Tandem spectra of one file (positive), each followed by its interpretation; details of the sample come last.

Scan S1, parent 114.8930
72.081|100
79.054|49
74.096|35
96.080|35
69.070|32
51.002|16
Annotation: Unassigned. Eluted at 0.1 min.

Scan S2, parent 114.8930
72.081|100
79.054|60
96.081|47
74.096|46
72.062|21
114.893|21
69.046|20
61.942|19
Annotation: Unknown. Eluted at 0.2 min.

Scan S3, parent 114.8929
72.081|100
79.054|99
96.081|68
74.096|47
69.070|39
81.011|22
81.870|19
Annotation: Unknown. Eluted at 0.3 min.

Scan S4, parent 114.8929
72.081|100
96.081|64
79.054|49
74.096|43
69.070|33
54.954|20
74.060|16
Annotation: No annotation. Eluted at 0.4 min.

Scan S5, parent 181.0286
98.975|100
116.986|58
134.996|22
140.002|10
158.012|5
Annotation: Likely calcium adduct ion: CaC6H9N2O2+. Eluted at 0.7 min.

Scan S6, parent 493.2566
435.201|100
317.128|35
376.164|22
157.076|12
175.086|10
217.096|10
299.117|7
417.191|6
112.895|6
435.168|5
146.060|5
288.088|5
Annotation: Fragments with one fitting formula: 157.076 C10H9N2+, 146.060 C9H8NO+. Eluted at 0.7 min.

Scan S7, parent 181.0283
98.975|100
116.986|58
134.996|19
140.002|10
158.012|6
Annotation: Likely calcium adduct ion: CaC6H9N2O2+. Eluted at 0.7 min.

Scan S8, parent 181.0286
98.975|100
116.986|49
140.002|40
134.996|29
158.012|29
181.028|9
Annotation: Likely calcium adduct ion: CaC6H9N2O2+. Eluted at 0.8 min.

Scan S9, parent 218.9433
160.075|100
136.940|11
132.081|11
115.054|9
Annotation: No confident match or formula. Eluted at 0.8 min.

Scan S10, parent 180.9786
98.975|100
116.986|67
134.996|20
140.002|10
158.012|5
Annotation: Likely inorganic or metal-containing ion. Eluted at 0.9 min.

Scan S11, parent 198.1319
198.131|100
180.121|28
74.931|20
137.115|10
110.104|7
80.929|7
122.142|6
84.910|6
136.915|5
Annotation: Composition C10H17N2O2+; not identified further. What was isolated is the M+1 isotope of that ion. Eluted at 0.9 min.

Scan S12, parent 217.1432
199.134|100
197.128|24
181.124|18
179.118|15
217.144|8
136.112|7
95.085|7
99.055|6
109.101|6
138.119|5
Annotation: Ion formula probably C11H21O4+. Eluted at 0.9 min.

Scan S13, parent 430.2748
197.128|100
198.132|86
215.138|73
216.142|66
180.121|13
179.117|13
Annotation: Ion formula probably C20H37N4O6+. What was isolated is the M+1 isotope of that ion. Eluted at 1.0 min.

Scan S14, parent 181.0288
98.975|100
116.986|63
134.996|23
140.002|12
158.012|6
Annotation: Likely calcium adduct ion: CaC6H9N2O2+. Eluted at 1.0 min.

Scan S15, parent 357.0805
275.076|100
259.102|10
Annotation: Tentative formulas, best first: C16H16ClF2N2O3+, score 0.35. Losses from the precursor: H3PO4 to 259.102. Eluted at 1.0 min.

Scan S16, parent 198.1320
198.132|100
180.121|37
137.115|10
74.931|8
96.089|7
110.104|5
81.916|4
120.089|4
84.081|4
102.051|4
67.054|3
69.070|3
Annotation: Composition C10H17N2O2+; not identified further. What was isolated is the M+1 isotope of that ion. Eluted at 1.1 min.

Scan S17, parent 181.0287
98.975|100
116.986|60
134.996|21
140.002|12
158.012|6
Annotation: Likely calcium adduct ion: CaC6H9N2O2+. Eluted at 1.1 min.

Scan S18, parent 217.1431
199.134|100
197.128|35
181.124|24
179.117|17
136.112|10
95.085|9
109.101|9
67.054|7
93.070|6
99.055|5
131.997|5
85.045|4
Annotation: Fragments: 109.101 C8H13+, 95.085 C7H11+, 93.070 C7H9+, 67.054 C5H7+. Ion formula probably C11H21O4+. Eluted at 1.1 min.

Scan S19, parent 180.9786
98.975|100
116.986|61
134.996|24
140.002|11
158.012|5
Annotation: Likely inorganic or metal-containing ion. Eluted at 1.2 min.

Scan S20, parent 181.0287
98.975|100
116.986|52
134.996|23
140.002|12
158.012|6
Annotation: Likely calcium adduct ion: CaC6H9N2O2+. Eluted at 1.2 min.

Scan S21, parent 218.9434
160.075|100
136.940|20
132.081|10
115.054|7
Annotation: Likely salt cluster ion: C4H6O4NaK2+. This scan alone may not settle the call. Eluted at 1.2 min.

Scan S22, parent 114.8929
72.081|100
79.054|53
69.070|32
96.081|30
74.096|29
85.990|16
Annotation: Not annotated. Eluted at 1.2 min.

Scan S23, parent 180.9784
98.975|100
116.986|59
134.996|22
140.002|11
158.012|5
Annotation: Likely inorganic or metal-containing ion. Eluted at 1.2 min.

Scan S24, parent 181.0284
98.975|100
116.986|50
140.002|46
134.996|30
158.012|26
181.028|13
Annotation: Likely calcium adduct ion: CaC6H9N2O2+. Eluted at 1.3 min.

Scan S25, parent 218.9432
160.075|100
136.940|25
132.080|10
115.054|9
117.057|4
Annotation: Likely salt cluster ion: C4H6O4NaK2+. This scan alone may not settle the call. Eluted at 1.3 min.

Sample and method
Mass spectrometer: Thermo Fusion
Material: metabolite standards
Method: positive ion mode
Run type: standard
Title: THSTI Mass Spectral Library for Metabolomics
